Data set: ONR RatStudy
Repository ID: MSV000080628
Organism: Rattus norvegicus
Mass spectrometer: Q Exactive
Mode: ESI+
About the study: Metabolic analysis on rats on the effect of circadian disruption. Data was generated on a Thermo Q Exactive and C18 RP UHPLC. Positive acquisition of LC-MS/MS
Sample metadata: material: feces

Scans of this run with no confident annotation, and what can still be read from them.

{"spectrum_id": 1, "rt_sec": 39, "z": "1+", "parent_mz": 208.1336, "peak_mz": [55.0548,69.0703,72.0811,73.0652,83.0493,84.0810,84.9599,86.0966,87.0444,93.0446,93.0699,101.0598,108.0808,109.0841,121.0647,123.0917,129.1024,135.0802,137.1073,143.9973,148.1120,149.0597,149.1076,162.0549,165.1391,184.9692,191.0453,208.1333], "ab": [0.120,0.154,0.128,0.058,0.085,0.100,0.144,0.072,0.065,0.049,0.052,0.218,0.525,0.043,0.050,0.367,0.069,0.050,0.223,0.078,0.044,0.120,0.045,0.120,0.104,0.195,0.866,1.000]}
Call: Tentative composition C12H18NO2+. The call may need more than this one scan.

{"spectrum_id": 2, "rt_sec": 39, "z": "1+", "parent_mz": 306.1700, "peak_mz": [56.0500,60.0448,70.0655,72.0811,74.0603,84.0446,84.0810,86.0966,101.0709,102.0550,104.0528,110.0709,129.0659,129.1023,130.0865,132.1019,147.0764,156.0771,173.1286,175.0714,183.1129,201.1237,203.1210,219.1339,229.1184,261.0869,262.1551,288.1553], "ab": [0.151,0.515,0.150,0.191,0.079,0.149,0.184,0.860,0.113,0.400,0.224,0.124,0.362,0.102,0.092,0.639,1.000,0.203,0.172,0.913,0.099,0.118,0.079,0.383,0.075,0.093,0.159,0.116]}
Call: Fragments with one fitting formula: 110.0709 C5H8N3+, 102.0550 C4H8NO2+, 101.0709 C4H9N2O+, 86.0966 C5H12N+, 84.0810 C5H10N+, 84.0446 C4H6NO+, 74.0603 C3H8NO+, 72.0811 C4H10N+, 70.0655 C4H8N+, 60.0448 C2H6NO+, 56.0500 C3H6N+. No confident formula. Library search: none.

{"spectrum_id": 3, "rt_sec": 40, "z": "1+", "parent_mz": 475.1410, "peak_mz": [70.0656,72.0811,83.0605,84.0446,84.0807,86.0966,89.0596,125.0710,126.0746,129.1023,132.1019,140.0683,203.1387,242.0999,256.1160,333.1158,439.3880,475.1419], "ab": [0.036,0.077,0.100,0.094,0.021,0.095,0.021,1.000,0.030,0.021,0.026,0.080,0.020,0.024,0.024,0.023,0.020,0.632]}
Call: Tentative composition C18H28NaO13+. Another ion of the same compound would help confirm this. Much of the strong signal is not assigned to this ion.

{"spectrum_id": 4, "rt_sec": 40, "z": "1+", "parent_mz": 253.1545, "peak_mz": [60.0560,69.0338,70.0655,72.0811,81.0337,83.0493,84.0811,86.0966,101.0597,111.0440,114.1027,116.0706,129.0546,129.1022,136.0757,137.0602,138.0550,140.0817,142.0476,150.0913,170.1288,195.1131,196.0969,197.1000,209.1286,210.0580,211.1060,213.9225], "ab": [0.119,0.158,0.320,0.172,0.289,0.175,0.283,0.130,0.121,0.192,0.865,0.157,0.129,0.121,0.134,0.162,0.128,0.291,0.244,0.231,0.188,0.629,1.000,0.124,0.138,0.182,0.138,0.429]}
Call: Ion formula C13H21N2O3+; adduct and structure open. This scan alone may not settle the call. Estimated probability 0.95.
Annotated peaks: 69.0338: C4H5O+; 70.0655: C4H8N+; 72.0811: C4H10N+; 81.0337: C5H5O+; 83.0493: C5H7O+; 84.0811: C5H10N+; 86.0966: C5H12N+; 101.0597: C5H9O2+; 111.0440: C6H7O2+; 116.0706: C5H10NO2+; 129.0546: C6H9O3+; 129.1022: C6H13N2O+; 136.0757: C8H10NO+; 137.0602: C8H9O2+; 138.0550: C7H8NO2+; 150.0913: C9H12NO+; 195.1131: C10H15N2O2+ loss of C3H6O; 196.0969: C10H14NO3+ loss of C3H7N; 209.1286: C11H17N2O2+ loss of C2H4O

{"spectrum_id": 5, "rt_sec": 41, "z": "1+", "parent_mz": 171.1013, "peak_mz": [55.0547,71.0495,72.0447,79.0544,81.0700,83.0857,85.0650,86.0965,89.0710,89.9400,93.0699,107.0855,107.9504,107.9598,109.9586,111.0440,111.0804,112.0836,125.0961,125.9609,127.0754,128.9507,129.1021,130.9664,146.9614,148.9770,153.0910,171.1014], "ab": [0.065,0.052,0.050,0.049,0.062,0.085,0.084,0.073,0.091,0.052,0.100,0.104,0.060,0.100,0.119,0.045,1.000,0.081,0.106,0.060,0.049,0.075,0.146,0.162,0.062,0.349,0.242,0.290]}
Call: Precursor loses H2O to 153.0910, CH2O2 to 125.0961, C2H4O2 to 111.0804, CH2O2 + H2O to 107.0855. Fragments with one fitting formula: 107.0855 C8H11+, 93.0699 C7H9+, 83.0857 C6H11+, 81.0700 C6H9+, 71.0495 C4H7O+, 55.0547 C4H7+. No confident formula. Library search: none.

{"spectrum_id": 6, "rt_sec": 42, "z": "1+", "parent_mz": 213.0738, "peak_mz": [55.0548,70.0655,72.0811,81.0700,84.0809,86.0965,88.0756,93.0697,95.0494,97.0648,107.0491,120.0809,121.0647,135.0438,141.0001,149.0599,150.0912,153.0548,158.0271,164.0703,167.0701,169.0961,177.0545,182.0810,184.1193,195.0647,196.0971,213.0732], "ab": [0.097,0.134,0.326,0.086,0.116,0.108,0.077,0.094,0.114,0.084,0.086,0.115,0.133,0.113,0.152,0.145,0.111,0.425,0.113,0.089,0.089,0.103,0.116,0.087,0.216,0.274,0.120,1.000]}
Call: Fragments with one fitting formula: 120.0809 C8H10N+, 93.0697 C7H9+, 81.0700 C6H9+, 70.0655 C4H8N+, 55.0548 C4H7+. Ranked ion formulas (unconfirmed): C9H10N4NaO+ 0.25. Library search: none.

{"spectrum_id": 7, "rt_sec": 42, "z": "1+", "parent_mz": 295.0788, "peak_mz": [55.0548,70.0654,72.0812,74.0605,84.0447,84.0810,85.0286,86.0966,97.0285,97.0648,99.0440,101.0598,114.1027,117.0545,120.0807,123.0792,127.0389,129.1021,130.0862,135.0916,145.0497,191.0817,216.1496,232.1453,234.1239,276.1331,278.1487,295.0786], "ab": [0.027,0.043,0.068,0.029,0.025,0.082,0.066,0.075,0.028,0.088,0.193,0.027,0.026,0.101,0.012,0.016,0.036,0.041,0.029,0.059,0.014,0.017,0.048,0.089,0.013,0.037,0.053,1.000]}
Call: Fragments with one fitting formula: 120.0807 C8H10N+, 117.0545 C5H9O3+, 86.0966 C5H12N+, 85.0286 C4H5O2+, 84.0810 C5H10N+, 84.0447 C4H6NO+, 74.0605 C3H8NO+, 72.0812 C4H10N+, 70.0654 C4H8N+, 55.0548 C4H7+. No confident formula. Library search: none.

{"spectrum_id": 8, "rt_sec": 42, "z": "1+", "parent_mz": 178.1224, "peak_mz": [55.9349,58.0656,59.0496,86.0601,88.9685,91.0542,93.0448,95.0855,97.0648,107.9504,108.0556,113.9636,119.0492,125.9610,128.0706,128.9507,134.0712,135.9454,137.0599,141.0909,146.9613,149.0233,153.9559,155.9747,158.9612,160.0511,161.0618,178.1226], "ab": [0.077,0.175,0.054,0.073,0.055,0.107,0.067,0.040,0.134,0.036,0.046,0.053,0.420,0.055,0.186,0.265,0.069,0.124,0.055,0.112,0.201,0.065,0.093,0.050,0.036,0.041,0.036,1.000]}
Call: Ion C11H16NO+, likely [M+H]+ of C11H15NO; structure open.

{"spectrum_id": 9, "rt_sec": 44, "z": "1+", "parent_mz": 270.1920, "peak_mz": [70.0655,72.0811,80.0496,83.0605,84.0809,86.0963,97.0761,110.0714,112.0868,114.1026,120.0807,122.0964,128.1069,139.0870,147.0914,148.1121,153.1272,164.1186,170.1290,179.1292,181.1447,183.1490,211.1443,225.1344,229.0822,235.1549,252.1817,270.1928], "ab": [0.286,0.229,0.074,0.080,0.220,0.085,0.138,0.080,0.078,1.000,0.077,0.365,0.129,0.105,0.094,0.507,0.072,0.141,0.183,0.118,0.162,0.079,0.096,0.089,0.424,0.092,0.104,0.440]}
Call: Tentative composition C12H24N5O2+. Estimated probability 0.53.
Annotated peaks: 70.0655: C4H8N+; 72.0811: C4H10N+; 80.0496: C5H6N+; 83.0605: C4H7N2+; 84.0809: C5H10N+; 86.0963: C5H12N+; 97.0761: C5H9N2+; 110.0714: C5H8N3+; 112.0868: C5H10N3+; 114.1026: C5H12N3+; 120.0807: C8H10N+; 122.0964: C8H12N+; 128.1069: C7H14NO+; 139.0870: C7H11N2O+; 147.0914: C9H11N2+; 148.1121: C10H14N+; 164.1186: C9H14N3+; 170.1290: C8H16N3O+; 179.1292: C9H15N4+ loss of C3H9NO2; 181.1447: C9H17N4+ loss of C3H7NO2; 183.1490: C10H19N2O+ loss of C2H5N3O; 211.1443: C11H19N2O2+ loss of CH5N3; 225.1344: C10H17N4O2+ loss of C2H7N; 235.1549: C12H19N4O+ loss of H2O + NH3; 252.1817: C12H22N5O+ loss of H2O; 270.1928: C12H24N5O2+ (precursor)

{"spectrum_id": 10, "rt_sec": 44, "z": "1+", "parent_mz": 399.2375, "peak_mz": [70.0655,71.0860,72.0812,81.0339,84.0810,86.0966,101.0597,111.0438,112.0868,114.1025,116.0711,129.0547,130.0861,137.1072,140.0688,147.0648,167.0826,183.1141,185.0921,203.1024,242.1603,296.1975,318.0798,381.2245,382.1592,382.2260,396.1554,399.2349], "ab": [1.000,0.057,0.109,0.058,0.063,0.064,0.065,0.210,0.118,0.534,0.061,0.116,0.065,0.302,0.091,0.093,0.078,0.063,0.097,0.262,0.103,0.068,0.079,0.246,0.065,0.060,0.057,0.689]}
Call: Fragments with one fitting formula: 137.1072 C8H13N2+, 116.0711 C5H10NO2+, 86.0966 C5H12N+, 84.0810 C5H10N+, 81.0339 C5H5O+, 72.0812 C4H10N+, 71.0860 C5H11+, 70.0655 C4H8N+. No confident formula. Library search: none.

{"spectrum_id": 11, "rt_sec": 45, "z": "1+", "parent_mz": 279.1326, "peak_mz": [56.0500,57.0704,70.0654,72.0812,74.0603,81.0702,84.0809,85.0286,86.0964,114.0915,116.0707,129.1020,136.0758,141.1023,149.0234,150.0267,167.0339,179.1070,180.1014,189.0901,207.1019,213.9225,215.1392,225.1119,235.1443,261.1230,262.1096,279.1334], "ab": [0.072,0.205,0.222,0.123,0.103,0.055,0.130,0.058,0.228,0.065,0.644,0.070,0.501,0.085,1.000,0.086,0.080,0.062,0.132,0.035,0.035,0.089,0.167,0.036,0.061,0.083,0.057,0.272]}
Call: Likely tyrosyl-proline, NC(Cc1ccc(O)cc1)C(=O)N1CCCC1C(=O)O or a close isomer (C14H18N2O4, [M+H]+). Likely class: Carboxylic acids and derivatives. Estimated probability 0.81.
Structure candidates for C14H18N2O4 [M+H]+, most likely first: tyrosyl-proline, NC(Cc1ccc(O)cc1)C(=O)N1CCCC1C(=O)O, p=0.81; other, p=0.19
Annotated peaks: 56.0500: C3H6N+; 57.0704: C4H9+; 70.0654: C4H8N+; 72.0812: C4H10N+; 74.0603: C3H8NO+; 81.0702: C6H9+; 84.0809: C5H10N+; 85.0286: C4H5O2+; 86.0964: C5H12N+; 114.0915: C6H12NO+; 116.0707: C5H10NO2+; 129.1020: C6H13N2O+; 136.0758: C8H10NO+; 141.1023: C7H13N2O+; 149.0234: C8H5O3+; 167.0339: C8H7O4+; 179.1070: C11H15O2+; 180.1014: C10H14NO2+ loss of C4H5NO2; 235.1443: C13H19N2O2+ loss of CO2; 261.1230: C14H17N2O3+ loss of H2O; 279.1334: C14H19N2O4+ (precursor)

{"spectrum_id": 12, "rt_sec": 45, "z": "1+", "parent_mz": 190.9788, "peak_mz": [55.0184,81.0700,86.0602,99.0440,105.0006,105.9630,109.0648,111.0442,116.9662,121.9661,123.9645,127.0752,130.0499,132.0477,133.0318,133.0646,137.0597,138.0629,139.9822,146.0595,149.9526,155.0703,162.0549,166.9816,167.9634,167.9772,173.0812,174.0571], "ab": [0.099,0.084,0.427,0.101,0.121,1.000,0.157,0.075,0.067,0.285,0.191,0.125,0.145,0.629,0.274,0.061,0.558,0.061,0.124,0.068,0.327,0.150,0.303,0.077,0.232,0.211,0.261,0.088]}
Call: Reads as inorganic or metal-containing ion. This scan alone may not settle the call. Estimated probability 0.77.

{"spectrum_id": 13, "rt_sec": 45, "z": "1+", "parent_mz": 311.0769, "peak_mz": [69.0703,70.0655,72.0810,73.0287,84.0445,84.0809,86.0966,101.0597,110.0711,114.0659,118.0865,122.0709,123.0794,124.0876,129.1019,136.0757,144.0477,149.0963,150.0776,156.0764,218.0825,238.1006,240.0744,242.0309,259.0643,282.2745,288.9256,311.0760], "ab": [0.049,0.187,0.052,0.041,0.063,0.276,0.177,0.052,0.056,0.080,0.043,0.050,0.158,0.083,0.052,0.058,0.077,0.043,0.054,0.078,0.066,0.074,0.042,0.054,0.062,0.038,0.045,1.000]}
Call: Fragments with one fitting formula: 156.0764 C6H10N3O2+, 118.0865 C5H12NO2+, 114.0659 C4H8N3O+, 86.0966 C5H12N+, 84.0809 C5H10N+, 84.0445 C4H6NO+, 73.0287 C3H5O2+, 72.0810 C4H10N+, 70.0655 C4H8N+, 69.0703 C5H9+. No confident formula. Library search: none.

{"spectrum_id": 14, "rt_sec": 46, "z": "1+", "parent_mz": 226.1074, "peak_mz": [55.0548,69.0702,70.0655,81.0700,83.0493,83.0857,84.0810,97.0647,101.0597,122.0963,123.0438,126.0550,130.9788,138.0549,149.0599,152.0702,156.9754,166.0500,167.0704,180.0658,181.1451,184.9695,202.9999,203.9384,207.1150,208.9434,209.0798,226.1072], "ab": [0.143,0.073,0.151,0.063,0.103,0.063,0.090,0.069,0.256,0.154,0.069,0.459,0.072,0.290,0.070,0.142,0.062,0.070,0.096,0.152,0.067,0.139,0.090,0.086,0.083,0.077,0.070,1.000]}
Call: Ion C11H16NO4+, likely [M+H]+ of C11H15NO4; structure open. Estimated probability 0.80.
Annotated peaks: 55.0548: C4H7+; 69.0702: C5H9+; 70.0655: C4H8N+; 81.0700: C6H9+; 83.0493: C5H7O+; 83.0857: C6H11+; 84.0810: C5H10N+; 97.0647: C6H9O+; 101.0597: C5H9O2+; 122.0963: C8H12N+; 123.0438: C7H7O2+; 126.0550: C6H8NO2+; 138.0549: C7H8NO2+ loss of C4H8O2; 149.0599: C9H9O2+ loss of C2H7NO2; 152.0702: C8H10NO2+ loss of C3H6O2; 166.0500: C8H8NO3+ loss of C3H8O; 167.0704: C9H11O3+ loss of C2H5NO; 180.0658: C9H10NO3+ loss of C2H6O; 209.0798: C11H13O4+ loss of NH3; 226.1072: C11H16NO4+ (precursor)

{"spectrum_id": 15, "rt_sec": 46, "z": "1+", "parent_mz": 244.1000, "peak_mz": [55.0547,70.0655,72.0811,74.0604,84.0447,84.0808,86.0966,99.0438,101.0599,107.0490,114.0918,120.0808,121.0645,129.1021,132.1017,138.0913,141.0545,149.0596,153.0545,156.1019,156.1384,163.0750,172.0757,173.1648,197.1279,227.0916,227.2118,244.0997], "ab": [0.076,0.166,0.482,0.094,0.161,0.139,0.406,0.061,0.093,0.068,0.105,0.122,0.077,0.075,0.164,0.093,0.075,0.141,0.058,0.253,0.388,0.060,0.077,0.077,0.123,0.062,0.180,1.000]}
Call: Ranked ion formulas (unconfirmed): C11H18NO3S+ 0.56. The first would be C11H17NO3S as [M+H]+. Assuming C11H18NO3S+: fragments: 172.0757 C11H10NO+, 163.0750 C10H11O2+, 156.1384 C9H18NO+, 156.1019 C8H14NO2+, 153.0545 C8H9O3+, 149.0596 C9H9O2+, 141.0545 C7H9O3+, 138.0913 C8H12NO+, 132.1017 C6H14NO2+, 121.0645 C8H9O+, 120.0808 C8H10N+, 114.0918 C6H12NO+, 107.0490 C7H7O+, 101.0599 C5H9O2+, 99.0438 C5H7O2+, 86.0966 C5H12N+, 84.0808 C5H10N+, 84.0447 C4H6NO+, 74.0604 C3H8NO+, 72.0811 C4H10N+, 70.0655 C4H8N+, 55.0547 C4H7+. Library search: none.

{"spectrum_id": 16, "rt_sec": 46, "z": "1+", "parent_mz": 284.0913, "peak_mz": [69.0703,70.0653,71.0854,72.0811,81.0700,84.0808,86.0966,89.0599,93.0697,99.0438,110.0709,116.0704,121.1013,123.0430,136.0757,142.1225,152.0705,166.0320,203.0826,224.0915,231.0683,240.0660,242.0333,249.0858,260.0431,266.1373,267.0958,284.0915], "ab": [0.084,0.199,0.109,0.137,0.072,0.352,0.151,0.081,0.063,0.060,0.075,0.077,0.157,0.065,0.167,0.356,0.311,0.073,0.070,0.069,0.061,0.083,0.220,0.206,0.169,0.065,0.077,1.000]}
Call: Fragments with one fitting formula: 116.0704 C5H10NO2+, 110.0709 C5H8N3+, 93.0697 C7H9+, 89.0599 C4H9O2+, 86.0966 C5H12N+, 84.0808 C5H10N+, 81.0700 C6H9+, 72.0811 C4H10N+, 71.0854 C5H11+, 70.0653 C4H8N+, 69.0703 C5H9+. No confident formula. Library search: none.

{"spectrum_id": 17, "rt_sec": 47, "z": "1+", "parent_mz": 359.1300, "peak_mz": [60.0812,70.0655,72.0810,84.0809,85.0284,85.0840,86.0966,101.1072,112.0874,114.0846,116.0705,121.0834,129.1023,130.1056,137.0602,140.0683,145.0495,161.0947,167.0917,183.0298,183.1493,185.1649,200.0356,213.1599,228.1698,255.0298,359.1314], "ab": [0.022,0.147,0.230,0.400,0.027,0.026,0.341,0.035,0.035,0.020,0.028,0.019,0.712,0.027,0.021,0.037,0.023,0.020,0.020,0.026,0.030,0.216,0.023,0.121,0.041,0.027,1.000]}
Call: Fragments with one fitting formula: 86.0966 C5H12N+, 84.0809 C5H10N+, 72.0810 C4H10N+, 70.0655 C4H8N+. No confident formula. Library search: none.

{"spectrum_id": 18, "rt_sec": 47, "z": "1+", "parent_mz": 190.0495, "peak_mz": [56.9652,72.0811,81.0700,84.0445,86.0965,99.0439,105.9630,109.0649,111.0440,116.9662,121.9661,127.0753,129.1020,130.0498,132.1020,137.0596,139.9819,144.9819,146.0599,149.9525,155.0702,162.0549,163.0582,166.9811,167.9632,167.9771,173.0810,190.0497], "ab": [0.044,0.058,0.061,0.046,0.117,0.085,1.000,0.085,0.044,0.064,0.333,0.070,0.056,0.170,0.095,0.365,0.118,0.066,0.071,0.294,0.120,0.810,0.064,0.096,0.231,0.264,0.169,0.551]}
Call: Ion formula C10H8NO3+; adduct and structure open. This scan alone may not settle the call. Much of the strong signal is not assigned to this ion.

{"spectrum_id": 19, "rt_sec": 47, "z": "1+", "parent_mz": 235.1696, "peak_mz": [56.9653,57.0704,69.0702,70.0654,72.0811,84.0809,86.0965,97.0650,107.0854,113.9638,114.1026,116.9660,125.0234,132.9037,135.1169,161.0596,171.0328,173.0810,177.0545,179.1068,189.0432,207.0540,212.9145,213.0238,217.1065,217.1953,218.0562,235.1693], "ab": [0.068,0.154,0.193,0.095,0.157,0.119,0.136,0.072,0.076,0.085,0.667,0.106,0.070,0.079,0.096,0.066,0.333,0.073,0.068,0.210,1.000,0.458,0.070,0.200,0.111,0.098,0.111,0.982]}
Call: Precursor loses C4H8 to 179.1068. Fragments with one fitting formula: 135.1169 C10H15+, 107.0854 C8H11+, 86.0965 C5H12N+, 84.0809 C5H10N+, 72.0811 C4H10N+, 70.0654 C4H8N+, 69.0702 C5H9+, 57.0704 C4H9+. No confident formula. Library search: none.
